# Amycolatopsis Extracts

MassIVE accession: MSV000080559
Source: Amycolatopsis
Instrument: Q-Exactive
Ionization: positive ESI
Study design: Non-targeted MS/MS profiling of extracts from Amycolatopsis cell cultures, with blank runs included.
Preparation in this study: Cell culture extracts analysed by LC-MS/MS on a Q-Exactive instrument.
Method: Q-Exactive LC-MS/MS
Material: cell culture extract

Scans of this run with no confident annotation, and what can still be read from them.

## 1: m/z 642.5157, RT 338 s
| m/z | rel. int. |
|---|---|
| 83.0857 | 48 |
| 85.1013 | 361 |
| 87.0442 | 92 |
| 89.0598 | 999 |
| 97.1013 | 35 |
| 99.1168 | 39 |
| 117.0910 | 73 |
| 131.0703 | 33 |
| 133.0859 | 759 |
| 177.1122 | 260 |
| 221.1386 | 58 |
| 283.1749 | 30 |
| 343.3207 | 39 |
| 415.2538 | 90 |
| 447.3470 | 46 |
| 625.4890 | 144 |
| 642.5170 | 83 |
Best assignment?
Tentatively CCCCCCCCCCCCCCCOCCOCCOCCOCCOCCOCCOCCOCCOCCO or a related isomer (C33H68O10, [M+NH4]+). Class: Organooxygen compounds.
Annotated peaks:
- 83.0857 C6H11+
- 85.1013 C6H13+
- 87.0442 C4H7O2+
- 89.0598 C4H9O2+
- 117.0910 C6H13O2+
- 133.0859 C6H13O3+
- 177.1122 C8H17O4+
- 221.1386 C10H21O5+
- 415.2538 C18H39O10+
- 625.4890 C33H69O10+
- 642.5170 C33H72NO10+ (precursor)
Ranked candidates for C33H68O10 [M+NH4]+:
- CCCCCCCCCCCCCCCOCCOCCOCCOCCOCCOCCOCCOCCOCCO 0.51
- not listed 0.49

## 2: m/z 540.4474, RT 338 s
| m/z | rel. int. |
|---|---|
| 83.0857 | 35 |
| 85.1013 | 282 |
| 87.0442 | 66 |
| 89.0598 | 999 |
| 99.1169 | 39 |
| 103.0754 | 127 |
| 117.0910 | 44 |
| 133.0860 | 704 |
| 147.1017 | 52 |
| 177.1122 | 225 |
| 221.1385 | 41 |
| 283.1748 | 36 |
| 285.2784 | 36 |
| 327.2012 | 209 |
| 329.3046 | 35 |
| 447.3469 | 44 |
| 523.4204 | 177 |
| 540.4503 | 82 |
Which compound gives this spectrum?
Tentatively CCCCCCCCCCCCCCOCCOCCOCCOCCOCCOCCOCCO or a related isomer (C28H58O8, [M+NH4]+). Class: Organooxygen compounds.
Annotated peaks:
- 85.1013 C6H13+
- 87.0442 C4H7O2+
- 103.0754 C5H11O2+
- 117.0910 C6H13O2+
- 147.1017 C7H15O3+
- 327.2012 C14H31O8+
- 523.4204 C28H59O8+
- 540.4503 C28H62NO8+ (precursor)
Ranked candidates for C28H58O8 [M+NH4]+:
- CCCCCCCCCCCCCCOCCOCCOCCOCCOCCOCCOCCO 0.52
- not listed 0.48

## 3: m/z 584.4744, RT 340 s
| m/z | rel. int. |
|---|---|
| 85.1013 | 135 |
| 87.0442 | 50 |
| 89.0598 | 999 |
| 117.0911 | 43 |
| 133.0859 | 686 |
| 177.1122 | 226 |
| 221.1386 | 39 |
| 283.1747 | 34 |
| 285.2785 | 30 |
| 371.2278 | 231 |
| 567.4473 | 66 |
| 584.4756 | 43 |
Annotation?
Tentatively CCCCCCCCCCCCCCOCCOCCOCCOCCOCCOCCOCCOCCO or a related isomer (C30H62O9, [M+NH4]+). Class: Organooxygen compounds.
Annotated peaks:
- 85.1013 C6H13+
- 87.0442 C4H7O2+
- 89.0598 C4H9O2+
- 117.0911 C6H13O2+
- 133.0859 C6H13O3+
- 177.1122 C8H17O4+
- 371.2278 C16H35O9+
- 567.4473 C30H63O9+
- 584.4756 C30H66NO9+ (precursor)
Ranked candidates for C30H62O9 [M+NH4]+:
- CCCCCCCCCCCCCCOCCOCCOCCOCCOCCOCCOCCOCCO 0.65
- not listed 0.35

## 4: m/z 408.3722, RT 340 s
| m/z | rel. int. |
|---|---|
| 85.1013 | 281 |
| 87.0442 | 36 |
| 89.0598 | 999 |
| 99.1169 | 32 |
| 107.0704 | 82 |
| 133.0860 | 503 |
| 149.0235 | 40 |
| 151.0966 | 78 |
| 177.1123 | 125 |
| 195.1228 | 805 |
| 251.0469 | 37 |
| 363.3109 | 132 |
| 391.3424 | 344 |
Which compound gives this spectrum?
By mass alone: 107.0704 C4H11O3+, 89.0598 C4H9O2+, 85.1013 C6H13+. No confident formula. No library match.

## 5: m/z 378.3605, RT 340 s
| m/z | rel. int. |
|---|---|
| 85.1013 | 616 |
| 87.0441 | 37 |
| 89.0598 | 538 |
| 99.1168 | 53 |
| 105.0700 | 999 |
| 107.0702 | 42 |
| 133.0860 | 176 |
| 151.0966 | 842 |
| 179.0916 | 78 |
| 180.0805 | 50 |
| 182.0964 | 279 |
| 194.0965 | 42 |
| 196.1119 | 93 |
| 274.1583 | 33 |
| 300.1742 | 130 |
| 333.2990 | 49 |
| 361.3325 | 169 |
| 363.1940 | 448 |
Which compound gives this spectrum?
Tentative composition C21H48NO4+. This scan alone may not settle the call.
Annotated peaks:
- 85.1013 C6H13+
- 99.1168 C7H15+
- 105.0700 C8H9+
- 107.0702 C4H11O3+
- 151.0966 C6H15O4+
- 333.2990 C19H41O4+
- 361.3325 C21H45O4+
Ranked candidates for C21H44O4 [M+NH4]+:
- 2-[2-(2-pentadecoxyethoxy)ethoxy]ethanol, CCCCCCCCCCCCCCCOCCOCCOCCO 0.40
- not listed 0.60

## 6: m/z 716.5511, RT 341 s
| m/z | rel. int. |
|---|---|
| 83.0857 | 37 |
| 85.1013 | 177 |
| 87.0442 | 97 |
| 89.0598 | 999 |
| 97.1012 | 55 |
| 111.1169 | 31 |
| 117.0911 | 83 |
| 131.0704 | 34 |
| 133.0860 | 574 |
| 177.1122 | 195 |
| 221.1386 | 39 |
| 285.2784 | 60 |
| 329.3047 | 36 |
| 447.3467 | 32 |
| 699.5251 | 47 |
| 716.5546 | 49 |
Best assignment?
Tentatively CCCCCCCCCCCCCCOCCOCCOCCOCCOCCOCCOCCOCCOCCOCCOCCO or a related isomer (C36H74O12, [M+NH4]+). Class: Organooxygen compounds.
Annotated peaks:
- 85.1013 C6H13+
- 87.0442 C4H7O2+
- 89.0598 C4H9O2+
- 97.1012 C7H13+
- 117.0911 C6H13O2+
- 133.0860 C6H13O3+
- 177.1122 C8H17O4+
- 285.2784 C18H37O2+
- 699.5251 C36H75O12+
- 716.5546 C36H78NO12+ (precursor)
Ranked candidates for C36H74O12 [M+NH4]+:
- CCCCCCCCCCCCCCOCCOCCOCCOCCOCCOCCOCCOCCOCCOCCOCCO 0.69
- not listed 0.31

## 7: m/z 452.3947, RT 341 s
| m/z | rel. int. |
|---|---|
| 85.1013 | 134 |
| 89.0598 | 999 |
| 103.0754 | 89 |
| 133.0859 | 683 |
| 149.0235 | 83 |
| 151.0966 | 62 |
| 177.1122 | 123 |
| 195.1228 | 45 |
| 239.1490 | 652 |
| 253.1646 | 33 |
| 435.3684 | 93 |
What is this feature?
[M+NH4]+ of C24H50O6; probably CCCCCCCCCCCCCCOCCOCCOCCOCCOCCO or a near isomer. Class: Organooxygen compounds.
Annotated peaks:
- 85.1013 C6H13+
- 103.0754 C5H11O2+
- 151.0966 C6H15O4+
- 195.1228 C8H19O5+
- 239.1490 C10H23O6+
- 435.3684 C24H51O6+
Ranked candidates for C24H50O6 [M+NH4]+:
- CCCCCCCCCCCCCCOCCOCCOCCOCCOCCO 0.74
- not listed 0.26

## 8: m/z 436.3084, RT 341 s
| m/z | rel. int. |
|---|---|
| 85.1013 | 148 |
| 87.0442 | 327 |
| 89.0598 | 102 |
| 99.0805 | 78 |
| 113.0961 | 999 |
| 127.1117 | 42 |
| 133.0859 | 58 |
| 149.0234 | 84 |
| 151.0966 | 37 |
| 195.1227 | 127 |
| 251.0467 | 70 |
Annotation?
Tentative composition C25H42NO5+. This scan alone may not settle the call.
Annotated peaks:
- 85.1013 C6H13+
- 87.0442 C4H7O2+
- 99.0805 C6H11O+
- 113.0961 C7H13O+
- 127.1117 C8H15O+
- 149.0234 C8H5O3+
- 195.1227 C8H19O5+

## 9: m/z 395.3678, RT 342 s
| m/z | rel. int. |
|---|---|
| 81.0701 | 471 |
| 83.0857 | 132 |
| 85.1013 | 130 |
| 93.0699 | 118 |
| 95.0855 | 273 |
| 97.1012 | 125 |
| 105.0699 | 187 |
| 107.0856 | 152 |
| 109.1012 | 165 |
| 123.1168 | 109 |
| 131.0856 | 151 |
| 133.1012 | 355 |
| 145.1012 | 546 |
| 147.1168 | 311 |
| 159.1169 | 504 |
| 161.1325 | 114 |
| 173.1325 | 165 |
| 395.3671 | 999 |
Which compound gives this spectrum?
Tentative composition C29H47+. Class: Steroids and steroid derivatives.
Annotated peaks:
- 81.0701 C6H9+
- 83.0857 C6H11+
- 85.1013 C6H13+
- 93.0699 C7H9+
- 95.0855 C7H11+
- 97.1012 C7H13+
- 105.0699 C8H9+
- 107.0856 C8H11+
- 109.1012 C8H13+
- 123.1168 C9H15+
- 131.0856 C10H11+
- 133.1012 C10H13+
- 145.1012 C11H13+
- 147.1168 C11H15+
- 159.1169 C12H15+
- 161.1325 C12H17+
- 173.1325 C13H17+
- 395.3671 C29H47+ (precursor)
Ranked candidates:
- Ikshusterol, CCC(CCC(C)C1CCC2C3C(O)C=C4CC(O)CCC4(C)C3CCC12C)C(C)C as [M+H-2H2O]+ 0.19
- Stigmast-4-ene-3,6-diol, CCC(CCC(C)C1CCC2C3CC(O)C4=CC(O)CCC4(C)C3CCC12C)C(C)C as [M+H-2H2O]+ 0.04
- CCC(CCC(C)C1CCC2C3C=CC4=CC=CCC4(C)C3CCC12C)C(C)C as [M+H]+ 0.04
- not listed 0.73

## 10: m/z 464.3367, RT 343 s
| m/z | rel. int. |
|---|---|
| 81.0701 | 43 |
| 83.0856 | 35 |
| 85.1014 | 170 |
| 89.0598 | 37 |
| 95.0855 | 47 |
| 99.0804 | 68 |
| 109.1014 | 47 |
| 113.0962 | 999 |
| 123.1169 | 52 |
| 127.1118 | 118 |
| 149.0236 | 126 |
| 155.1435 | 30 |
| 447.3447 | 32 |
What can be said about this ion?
Tentative composition C27H46NO5+.
Annotated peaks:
- 81.0701 C6H9+
- 85.1014 C6H13+
- 95.0855 C7H11+
- 99.0804 C6H11O+
- 109.1014 C8H13+
- 113.0962 C7H13O+
- 123.1169 C9H15+
- 127.1118 C8H15O+
- 149.0236 C8H5O3+

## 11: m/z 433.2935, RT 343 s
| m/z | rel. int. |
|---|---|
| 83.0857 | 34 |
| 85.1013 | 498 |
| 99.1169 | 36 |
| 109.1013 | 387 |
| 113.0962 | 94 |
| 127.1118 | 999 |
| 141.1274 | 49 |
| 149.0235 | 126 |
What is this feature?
By mass alone: 109.1013 C8H13+, 85.1013 C6H13+. Ranked ion formulas (unconfirmed): C26H41O5+ 0.33. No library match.

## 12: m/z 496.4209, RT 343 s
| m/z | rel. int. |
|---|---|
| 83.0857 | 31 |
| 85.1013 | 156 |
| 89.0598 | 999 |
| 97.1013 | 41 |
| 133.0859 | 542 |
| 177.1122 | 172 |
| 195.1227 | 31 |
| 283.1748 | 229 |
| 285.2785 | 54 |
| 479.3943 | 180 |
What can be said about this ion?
Tentatively 3,6,9,12,15,18-Hexaoxadotriacontan-1-ol, CCCCCCCCCCCCCCOCCOCCOCCOCCOCCOCCO or a related isomer (C26H54O7, [M+NH4]+). Class: Organooxygen compounds.
Annotated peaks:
- 85.1013 C6H13+
- 97.1013 C7H13+
- 283.1748 C12H27O7+
- 479.3943 C26H55O7+
Ranked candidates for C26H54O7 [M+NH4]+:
- 3,6,9,12,15,18-Hexaoxadotriacontan-1-ol, CCCCCCCCCCCCCCOCCOCCOCCOCCOCCOCCO 0.59
- not listed 0.41

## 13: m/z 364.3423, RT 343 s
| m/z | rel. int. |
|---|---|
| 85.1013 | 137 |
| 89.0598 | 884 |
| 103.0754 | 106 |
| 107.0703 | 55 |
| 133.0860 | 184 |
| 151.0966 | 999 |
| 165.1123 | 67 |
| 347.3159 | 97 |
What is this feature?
Tentatively 2-[2-(2-tetradecoxyethoxy)ethoxy]ethanol, CCCCCCCCCCCCCCOCCOCCOCCO or a related isomer (C20H42O4, [M+NH4]+). Class: Organooxygen compounds.
Annotated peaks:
- 85.1013 C6H13+
- 103.0754 C5H11O2+
- 107.0703 C4H11O3+
- 151.0966 C6H15O4+
- 165.1123 C7H17O4+
- 347.3159 C20H43O4+
Ranked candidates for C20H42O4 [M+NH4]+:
- 2-[2-(2-tetradecoxyethoxy)ethoxy]ethanol, CCCCCCCCCCCCCCOCCOCCOCCO 0.61
- not listed 0.39

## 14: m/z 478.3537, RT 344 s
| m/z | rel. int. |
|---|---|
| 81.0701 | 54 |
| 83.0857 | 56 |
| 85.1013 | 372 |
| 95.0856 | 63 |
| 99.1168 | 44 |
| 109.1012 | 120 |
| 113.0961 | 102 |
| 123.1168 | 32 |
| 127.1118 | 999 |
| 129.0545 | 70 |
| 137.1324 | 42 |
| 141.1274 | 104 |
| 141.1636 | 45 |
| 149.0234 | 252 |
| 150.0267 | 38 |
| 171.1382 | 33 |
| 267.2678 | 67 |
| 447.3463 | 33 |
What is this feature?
Tentative composition C28H48NO5+. This scan alone may not settle the call.
Annotated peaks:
- 81.0701 C6H9+
- 83.0857 C6H11+
- 85.1013 C6H13+
- 95.0856 C7H11+
- 99.1168 C7H15+
- 109.1012 C8H13+
- 113.0961 C7H13O+
- 127.1118 C8H15O+
- 129.0545 C6H9O3+
- 137.1324 C10H17+
- 141.1274 C9H17O+
- 141.1636 C10H21+
- 149.0234 C8H5O3+
- 267.2678 C18H35O+

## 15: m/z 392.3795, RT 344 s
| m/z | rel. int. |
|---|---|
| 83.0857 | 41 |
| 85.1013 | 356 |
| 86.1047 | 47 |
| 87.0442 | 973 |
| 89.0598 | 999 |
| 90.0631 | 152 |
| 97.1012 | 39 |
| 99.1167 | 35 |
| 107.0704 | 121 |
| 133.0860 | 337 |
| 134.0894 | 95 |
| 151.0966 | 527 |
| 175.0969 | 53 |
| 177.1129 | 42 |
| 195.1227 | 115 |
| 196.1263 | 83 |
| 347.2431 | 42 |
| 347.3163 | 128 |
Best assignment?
By mass alone: 107.0704 C4H11O3+, 89.0598 C4H9O2+, 87.0442 C4H7O2+, 85.1013 C6H13+. No confident formula. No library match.

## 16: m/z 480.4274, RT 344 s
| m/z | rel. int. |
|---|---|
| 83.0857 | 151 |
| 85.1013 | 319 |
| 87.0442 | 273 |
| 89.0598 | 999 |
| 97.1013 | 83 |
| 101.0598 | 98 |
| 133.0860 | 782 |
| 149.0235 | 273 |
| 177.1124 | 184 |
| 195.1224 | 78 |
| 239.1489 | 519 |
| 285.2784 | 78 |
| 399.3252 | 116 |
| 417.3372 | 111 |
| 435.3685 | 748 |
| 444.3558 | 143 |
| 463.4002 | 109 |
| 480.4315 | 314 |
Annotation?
Tentatively 2-[2-[2-[2-(2-hexadecoxyethoxy)ethoxy]ethoxy]ethoxy]ethanol, CCCCCCCCCCCCCCCCOCCOCCOCCOCCOCCO or a related isomer (C26H54O6, [M+NH4]+).
Annotated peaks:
- 83.0857 C6H11+
- 85.1013 C6H13+
- 87.0442 C4H7O2+
- 97.1013 C7H13+
- 101.0598 C5H9O2+
- 195.1224 C8H19O5+
- 239.1489 C10H23O6+
- 435.3685 C24H51O6+
- 463.4002 C26H55O6+
- 480.4315 C26H58NO6+ (precursor)
Ranked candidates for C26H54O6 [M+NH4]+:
- 2-[2-[2-[2-(2-hexadecoxyethoxy)ethoxy]ethoxy]ethoxy]ethanol, CCCCCCCCCCCCCCCCOCCOCCOCCOCCOCCO 0.55
- not listed 0.45

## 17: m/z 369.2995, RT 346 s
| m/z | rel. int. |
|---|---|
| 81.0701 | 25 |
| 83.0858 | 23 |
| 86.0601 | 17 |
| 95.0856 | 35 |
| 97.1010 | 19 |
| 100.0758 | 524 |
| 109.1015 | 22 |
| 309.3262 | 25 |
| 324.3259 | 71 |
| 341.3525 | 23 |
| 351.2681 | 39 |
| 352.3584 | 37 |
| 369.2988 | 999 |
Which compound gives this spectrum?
Tentative composition C20H42NaO4+. Another ion of the same compound would help confirm this.

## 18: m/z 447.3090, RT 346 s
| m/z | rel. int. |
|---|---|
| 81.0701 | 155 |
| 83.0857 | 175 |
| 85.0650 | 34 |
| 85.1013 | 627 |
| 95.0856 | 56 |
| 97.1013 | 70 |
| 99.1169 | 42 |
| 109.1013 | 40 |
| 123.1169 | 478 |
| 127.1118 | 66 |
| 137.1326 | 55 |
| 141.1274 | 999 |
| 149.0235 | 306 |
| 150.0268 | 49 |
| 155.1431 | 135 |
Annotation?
By mass alone: 137.1326 C10H17+, 123.1169 C9H15+, 97.1013 C7H13+, 95.0856 C7H11+, 85.1013 C6H13+, 83.0857 C6H11+, 81.0701 C6H9+. Ranked ion formulas (unconfirmed): C27H43O5+ 0.32. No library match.

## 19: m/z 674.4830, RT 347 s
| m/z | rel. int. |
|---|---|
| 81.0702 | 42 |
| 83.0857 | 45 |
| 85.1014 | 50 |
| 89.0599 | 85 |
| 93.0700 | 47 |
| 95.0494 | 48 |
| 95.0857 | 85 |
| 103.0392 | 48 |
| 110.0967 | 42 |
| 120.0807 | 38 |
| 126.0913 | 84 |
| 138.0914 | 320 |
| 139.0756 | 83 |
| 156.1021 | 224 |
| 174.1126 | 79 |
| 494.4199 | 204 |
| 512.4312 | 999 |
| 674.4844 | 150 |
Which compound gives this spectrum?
Likely the lipid HexCer 30:2;O4 (C36H67NO10, [M+H]+).
Annotated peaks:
- 81.0702 C6H9+
- 83.0857 C6H11+
- 85.1014 C6H13+
- 93.0700 C7H9+
- 95.0494 C6H7O+
- 95.0857 C7H11+
- 103.0392 C4H7O3+
- 110.0967 C7H12N+
- 126.0913 C7H12NO+
- 138.0914 C8H12NO+
- 139.0756 C8H11O2+
- 156.1021 C8H14NO2+
- 174.1126 C8H16NO3+
- 494.4199 C30H56NO4+
- 512.4312 C30H58NO5+
- 674.4844 C36H68NO10+ (precursor)

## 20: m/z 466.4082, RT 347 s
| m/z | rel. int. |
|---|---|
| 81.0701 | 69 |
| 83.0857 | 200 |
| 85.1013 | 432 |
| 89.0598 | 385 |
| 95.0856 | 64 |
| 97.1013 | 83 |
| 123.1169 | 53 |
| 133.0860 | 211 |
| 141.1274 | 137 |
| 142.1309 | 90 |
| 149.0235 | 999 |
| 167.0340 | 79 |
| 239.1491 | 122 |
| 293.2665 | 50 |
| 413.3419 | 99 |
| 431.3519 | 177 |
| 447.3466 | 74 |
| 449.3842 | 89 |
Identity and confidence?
Ion formula C25H56NO6+; adduct and structure open.
Annotated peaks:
- 81.0701 C6H9+
- 83.0857 C6H11+
- 85.1013 C6H13+
- 95.0856 C7H11+
- 97.1013 C7H13+
- 123.1169 C9H15+
- 141.1274 C9H17O+
- 239.1491 C10H23O6+
- 449.3842 C25H53O6+

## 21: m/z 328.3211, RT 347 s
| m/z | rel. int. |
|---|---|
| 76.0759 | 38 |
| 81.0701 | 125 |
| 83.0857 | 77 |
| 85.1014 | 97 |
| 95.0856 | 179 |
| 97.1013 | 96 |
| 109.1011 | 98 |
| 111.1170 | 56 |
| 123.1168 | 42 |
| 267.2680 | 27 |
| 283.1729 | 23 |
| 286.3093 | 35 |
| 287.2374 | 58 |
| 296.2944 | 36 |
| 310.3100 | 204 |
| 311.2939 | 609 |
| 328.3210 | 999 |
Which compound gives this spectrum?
[M+H]+ of C20H41NO2; probably NAE 18:0, CCCCCCCCCCCCCCCCCC(=O)NCCO or a near isomer. Class: Organonitrogen compounds.
Annotated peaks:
- 76.0759 C3H10NO+
- 81.0701 C6H9+
- 83.0857 C6H11+
- 85.1014 C6H13+
- 95.0856 C7H11+
- 97.1013 C7H13+
- 109.1011 C8H13+
- 111.1170 C8H15+
- 123.1168 C9H15+
- 267.2680 C18H35O+
- 286.3093 C18H40NO+
- 296.2944 C19H38NO+
- 310.3100 C20H40NO+
- 311.2939 C20H39O2+
- 328.3210 C20H42NO2+ (precursor)
Ranked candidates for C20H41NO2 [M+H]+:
- NAE 18:0, CCCCCCCCCCCCCCCCCC(=O)NCCO 0.81
- not listed 0.19

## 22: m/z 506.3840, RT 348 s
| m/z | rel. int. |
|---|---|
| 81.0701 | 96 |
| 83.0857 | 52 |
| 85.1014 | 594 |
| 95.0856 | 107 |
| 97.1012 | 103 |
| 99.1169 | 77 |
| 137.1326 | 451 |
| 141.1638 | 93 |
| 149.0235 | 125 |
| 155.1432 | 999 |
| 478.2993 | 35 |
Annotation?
Ion C30H52NO5+, likely [M+NH4]+ of C30H48O5; structure open.
Annotated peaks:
- 81.0701 C6H9+
- 83.0857 C6H11+
- 85.1014 C6H13+
- 95.0856 C7H11+
- 97.1012 C7H13+
- 99.1169 C7H15+
- 137.1326 C10H17+
- 141.1638 C10H21+
- 149.0235 C8H5O3+
- 155.1432 C10H19O+

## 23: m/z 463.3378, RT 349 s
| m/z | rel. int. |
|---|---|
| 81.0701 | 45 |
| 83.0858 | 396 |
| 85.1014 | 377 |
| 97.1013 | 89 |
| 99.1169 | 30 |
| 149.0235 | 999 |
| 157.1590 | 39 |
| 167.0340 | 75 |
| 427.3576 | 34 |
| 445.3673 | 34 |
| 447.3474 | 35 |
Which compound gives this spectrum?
By mass alone: 97.1013 C7H13+, 85.1014 C6H13+, 83.0858 C6H11+. No confident formula. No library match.

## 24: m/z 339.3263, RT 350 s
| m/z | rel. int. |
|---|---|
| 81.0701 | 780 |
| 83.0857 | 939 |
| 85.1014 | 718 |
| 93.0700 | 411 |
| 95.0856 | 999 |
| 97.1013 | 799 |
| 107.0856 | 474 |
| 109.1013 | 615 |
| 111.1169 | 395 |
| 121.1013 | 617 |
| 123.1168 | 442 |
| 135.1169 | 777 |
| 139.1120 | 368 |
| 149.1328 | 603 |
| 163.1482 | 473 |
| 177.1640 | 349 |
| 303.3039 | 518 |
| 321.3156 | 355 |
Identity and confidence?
A weak lead: FA 18:1 ester of butanol, C22H42O2, [M+H]+.
Annotated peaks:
- 81.0701 C6H9+
- 83.0857 C6H11+
- 85.1014 C6H13+
- 93.0700 C7H9+
- 95.0856 C7H11+
- 97.1013 C7H13+
- 107.0856 C8H11+
- 109.1013 C8H13+
- 111.1169 C8H15+
- 121.1013 C9H13+
- 123.1168 C9H15+
- 135.1169 C10H15+
- 139.1120 C9H15O+
- 149.1328 C11H17+
- 163.1482 C12H19+
- 177.1640 C13H21+
- 303.3039 C22H39+
- 321.3156 C22H41O+

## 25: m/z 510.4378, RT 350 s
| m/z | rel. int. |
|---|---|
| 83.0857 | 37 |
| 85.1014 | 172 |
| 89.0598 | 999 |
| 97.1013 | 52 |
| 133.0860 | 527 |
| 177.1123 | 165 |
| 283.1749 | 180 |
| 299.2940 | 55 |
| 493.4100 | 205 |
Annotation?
Tentatively CCCCCCCCCCCCCCCOCCOCCOCCOCCOCCOCCO or a related isomer (C27H56O7, [M+NH4]+). Class: Organooxygen compounds.
Annotated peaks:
- 85.1014 C6H13+
- 97.1013 C7H13+
- 283.1749 C12H27O7+
- 493.4100 C27H57O7+
Ranked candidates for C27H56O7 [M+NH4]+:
- CCCCCCCCCCCCCCCOCCOCCOCCOCCOCCOCCO 0.51
- not listed 0.49
